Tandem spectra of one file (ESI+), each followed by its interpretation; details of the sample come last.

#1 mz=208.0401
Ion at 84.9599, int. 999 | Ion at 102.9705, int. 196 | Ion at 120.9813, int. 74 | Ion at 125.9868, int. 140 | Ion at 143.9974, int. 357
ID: Probably not a sample metabolite as such: calcium adduct ion, CaC7H10N3O2+. tR 8.7 min.

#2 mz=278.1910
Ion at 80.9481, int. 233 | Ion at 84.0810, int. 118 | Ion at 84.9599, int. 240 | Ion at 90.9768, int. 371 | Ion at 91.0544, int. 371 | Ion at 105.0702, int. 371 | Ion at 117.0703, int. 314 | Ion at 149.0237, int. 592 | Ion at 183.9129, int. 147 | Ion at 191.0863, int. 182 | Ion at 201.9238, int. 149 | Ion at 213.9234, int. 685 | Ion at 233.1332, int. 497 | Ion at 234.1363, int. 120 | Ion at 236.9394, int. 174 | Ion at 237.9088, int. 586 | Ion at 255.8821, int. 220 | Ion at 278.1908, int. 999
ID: The ion is C20H24N+. Much of the strong signal is not assigned to this ion. tR 8.9 min.

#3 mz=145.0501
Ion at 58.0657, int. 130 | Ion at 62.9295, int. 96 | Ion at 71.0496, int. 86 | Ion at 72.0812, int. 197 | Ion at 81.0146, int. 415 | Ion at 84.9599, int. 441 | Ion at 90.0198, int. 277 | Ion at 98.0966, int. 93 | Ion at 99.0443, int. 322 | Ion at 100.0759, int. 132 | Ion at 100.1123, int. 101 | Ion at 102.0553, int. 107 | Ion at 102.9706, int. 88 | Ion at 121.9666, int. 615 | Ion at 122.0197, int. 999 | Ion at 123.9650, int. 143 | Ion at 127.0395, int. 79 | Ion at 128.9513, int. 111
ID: Best ion formula, uncertain: C6H9O4+. Much of the strong signal is not assigned to this ion. tR 9.0 min.

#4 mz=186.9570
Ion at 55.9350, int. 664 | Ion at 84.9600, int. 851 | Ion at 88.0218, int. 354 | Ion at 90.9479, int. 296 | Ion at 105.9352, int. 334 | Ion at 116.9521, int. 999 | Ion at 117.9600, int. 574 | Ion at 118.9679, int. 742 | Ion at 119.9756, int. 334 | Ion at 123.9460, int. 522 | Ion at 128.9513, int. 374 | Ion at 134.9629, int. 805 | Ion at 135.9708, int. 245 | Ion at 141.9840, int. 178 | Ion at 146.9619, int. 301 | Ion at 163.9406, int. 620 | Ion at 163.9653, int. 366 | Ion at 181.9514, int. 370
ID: Reads as inorganic or metal-containing ion. tR 8.9 min.

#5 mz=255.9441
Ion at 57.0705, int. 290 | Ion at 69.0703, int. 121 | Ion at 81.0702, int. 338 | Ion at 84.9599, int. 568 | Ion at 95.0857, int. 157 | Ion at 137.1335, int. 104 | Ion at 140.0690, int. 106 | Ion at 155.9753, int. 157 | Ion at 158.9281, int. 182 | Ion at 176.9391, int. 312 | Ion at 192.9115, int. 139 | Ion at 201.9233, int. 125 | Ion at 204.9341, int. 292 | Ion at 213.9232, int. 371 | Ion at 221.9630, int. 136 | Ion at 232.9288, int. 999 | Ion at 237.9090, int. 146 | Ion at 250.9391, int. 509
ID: No confident match or formula. tR 8.8 min.

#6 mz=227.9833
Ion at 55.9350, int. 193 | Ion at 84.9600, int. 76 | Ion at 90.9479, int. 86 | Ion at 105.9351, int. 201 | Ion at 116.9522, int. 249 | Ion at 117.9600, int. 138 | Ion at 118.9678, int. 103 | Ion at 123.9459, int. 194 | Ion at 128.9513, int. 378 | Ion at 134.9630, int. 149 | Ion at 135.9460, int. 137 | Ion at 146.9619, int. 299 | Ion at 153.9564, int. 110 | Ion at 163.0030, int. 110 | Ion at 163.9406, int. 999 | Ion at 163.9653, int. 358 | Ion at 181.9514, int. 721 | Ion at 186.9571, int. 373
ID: Reads as inorganic or metal-containing ion. tR 9.0 min.

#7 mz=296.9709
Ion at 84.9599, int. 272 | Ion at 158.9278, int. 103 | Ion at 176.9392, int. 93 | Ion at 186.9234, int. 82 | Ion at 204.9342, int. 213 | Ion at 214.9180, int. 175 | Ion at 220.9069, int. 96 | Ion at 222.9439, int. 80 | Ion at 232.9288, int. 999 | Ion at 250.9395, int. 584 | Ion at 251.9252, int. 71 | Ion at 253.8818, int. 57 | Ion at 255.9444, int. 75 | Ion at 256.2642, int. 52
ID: Reads as inorganic or metal-containing ion. tR 8.8 min.

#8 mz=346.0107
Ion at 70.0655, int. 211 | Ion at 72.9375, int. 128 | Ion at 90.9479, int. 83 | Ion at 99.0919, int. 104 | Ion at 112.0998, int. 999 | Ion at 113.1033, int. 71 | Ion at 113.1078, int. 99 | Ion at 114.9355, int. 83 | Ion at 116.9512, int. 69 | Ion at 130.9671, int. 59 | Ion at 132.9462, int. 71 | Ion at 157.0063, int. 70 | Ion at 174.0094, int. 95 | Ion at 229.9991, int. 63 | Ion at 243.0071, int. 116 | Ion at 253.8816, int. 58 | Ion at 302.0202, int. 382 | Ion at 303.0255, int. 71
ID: Probably not a sample metabolite as such: iron adduct ion, FeC10H14N2O8+. tR 8.8 min.

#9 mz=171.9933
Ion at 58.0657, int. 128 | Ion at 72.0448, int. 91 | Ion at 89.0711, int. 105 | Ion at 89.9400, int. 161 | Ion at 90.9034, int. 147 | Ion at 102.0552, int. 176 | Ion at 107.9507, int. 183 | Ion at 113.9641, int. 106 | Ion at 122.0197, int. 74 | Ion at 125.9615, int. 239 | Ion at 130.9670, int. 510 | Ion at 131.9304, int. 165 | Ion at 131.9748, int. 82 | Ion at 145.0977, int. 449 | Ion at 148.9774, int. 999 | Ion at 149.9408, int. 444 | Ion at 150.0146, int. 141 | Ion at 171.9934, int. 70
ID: Reads as inorganic or metal-containing ion. tR 8.9 min.

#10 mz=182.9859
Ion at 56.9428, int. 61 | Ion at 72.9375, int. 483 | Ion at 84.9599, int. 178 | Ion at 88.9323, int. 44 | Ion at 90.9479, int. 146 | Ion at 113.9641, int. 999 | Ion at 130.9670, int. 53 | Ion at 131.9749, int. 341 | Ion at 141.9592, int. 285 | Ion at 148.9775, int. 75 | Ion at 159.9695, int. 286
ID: Reads as inorganic or metal-containing ion. tR 8.9 min.

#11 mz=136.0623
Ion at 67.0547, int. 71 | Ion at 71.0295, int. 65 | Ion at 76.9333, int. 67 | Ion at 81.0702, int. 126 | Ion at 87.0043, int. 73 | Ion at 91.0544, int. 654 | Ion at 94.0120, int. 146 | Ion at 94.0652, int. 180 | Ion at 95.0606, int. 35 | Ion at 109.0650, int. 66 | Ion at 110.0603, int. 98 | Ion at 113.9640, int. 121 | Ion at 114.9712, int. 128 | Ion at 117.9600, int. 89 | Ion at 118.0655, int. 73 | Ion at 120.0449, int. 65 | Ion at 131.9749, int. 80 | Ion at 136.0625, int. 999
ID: Best ion formula, uncertain: C5H6N5+. tR 9.0 min.

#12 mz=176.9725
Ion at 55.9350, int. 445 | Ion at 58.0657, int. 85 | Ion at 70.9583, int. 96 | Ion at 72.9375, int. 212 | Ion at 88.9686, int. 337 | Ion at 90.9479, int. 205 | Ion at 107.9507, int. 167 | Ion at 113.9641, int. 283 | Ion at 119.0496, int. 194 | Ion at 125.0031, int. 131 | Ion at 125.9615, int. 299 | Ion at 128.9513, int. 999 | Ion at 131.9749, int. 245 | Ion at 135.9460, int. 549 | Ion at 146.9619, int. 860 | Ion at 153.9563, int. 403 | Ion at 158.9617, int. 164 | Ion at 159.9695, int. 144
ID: Reads as inorganic or metal-containing ion. tR 8.7 min.

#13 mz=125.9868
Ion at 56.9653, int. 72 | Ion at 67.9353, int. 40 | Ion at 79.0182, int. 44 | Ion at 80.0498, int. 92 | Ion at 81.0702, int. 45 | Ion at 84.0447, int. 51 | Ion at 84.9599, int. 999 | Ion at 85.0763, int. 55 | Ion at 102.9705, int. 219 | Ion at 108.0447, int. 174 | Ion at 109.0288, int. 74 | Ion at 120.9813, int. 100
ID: Probably not a sample metabolite as such: calcium adduct ion, CaC3H4NO2+. tR 8.9 min.

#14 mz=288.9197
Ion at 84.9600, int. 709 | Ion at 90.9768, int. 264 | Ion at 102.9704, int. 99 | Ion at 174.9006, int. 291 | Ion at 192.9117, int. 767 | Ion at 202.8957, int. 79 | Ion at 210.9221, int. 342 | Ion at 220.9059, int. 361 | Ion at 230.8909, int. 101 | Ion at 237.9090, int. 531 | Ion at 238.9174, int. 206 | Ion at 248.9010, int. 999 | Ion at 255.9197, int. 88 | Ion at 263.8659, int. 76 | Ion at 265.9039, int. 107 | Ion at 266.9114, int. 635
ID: Reads as inorganic or metal-containing ion. tR 8.8 min.

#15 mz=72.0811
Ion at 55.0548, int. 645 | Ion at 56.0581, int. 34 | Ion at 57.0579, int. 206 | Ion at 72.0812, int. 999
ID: The ion is C4H10N+. tR 8.9 min.

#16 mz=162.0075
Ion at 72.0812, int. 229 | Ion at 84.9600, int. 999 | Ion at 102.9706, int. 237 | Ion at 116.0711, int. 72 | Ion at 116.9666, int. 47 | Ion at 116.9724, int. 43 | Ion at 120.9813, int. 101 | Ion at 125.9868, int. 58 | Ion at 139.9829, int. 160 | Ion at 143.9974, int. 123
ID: Reads as inorganic or metal-containing ion. tR 8.7 min.

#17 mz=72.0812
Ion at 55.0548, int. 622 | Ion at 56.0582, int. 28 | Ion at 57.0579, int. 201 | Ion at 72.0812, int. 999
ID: Best ion formula, uncertain: C4H10N+. tR 8.7 min.

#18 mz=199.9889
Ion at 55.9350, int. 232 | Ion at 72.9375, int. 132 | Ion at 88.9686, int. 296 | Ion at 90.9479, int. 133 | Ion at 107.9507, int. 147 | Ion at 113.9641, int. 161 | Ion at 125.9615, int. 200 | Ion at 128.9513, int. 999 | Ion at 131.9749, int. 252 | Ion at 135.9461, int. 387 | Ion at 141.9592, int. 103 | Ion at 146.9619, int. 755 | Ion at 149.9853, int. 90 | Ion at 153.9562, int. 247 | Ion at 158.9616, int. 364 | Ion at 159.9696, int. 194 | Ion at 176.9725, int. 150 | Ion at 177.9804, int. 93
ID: Reads as inorganic or metal-containing ion. tR 8.9 min.

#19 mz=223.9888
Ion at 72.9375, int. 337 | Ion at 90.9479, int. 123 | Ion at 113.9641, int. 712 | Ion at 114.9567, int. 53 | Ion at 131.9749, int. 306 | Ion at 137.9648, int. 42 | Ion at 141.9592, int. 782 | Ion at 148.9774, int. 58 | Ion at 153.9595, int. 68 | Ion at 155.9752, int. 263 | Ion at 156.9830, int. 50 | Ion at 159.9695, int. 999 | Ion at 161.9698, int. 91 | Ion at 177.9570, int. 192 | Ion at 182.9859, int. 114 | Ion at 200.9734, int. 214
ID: Reads as inorganic or metal-containing ion. tR 8.8 min.

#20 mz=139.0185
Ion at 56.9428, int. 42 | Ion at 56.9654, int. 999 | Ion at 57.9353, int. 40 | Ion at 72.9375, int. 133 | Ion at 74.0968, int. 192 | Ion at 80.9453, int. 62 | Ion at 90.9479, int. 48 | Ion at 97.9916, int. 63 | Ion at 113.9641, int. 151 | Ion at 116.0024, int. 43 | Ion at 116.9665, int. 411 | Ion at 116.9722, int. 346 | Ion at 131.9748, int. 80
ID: Reads as inorganic or metal-containing ion. tR 8.8 min.

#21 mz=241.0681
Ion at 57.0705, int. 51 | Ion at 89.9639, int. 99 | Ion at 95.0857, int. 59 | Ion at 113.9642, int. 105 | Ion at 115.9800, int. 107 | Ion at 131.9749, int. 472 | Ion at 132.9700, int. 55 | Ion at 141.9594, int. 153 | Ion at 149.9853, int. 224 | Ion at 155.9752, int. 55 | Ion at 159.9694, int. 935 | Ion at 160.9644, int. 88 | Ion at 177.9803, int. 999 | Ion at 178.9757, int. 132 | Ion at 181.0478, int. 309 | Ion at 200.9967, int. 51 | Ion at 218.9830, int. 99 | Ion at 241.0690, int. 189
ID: The ion is C9H14NaO6+. Much of the strong signal is not assigned to this ion. tR 8.8 min.

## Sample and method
Organism or sample type: Mus musculus
Instrument: Q Exactive
Preparation in this study: Blood plasma untargeted LC-MS/MS on a Q Exactive.
Time: 10 weeks
Material: blood plasma
Dataset: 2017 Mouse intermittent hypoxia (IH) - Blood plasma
